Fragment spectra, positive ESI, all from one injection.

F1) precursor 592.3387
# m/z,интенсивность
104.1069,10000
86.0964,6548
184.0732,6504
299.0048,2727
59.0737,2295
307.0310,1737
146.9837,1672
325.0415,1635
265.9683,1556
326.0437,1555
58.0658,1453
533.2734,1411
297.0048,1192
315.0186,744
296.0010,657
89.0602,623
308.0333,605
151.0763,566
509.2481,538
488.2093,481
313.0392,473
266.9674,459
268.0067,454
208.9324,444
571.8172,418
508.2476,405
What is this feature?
Probably LPC 22:5, C30H52NO7P, as [M+Na]+. Another ion of the same compound would help confirm this. (p = 0.84). Eluted at 306 s.

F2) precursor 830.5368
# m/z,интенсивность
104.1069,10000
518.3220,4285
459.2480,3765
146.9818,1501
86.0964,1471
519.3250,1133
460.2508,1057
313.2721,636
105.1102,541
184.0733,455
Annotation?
By mass alone: 104.1069 C5H14NO+, 86.0964 C5H12N+. Formula: undetermined. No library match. Eluted at 306 s.

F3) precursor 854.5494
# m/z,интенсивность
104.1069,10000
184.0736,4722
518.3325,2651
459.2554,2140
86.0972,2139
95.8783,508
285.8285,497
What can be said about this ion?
By mass alone: 104.1069 C5H14NO+, 86.0972 C5H12N+. Formula: undetermined. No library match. Eluted at 307 s.

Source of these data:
Species: Homo sapiens
Acquired on: Q Exactive
Preparation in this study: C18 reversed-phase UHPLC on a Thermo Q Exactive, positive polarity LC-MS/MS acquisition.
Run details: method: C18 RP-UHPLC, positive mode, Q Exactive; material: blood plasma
Data set: ONR HumanStudy
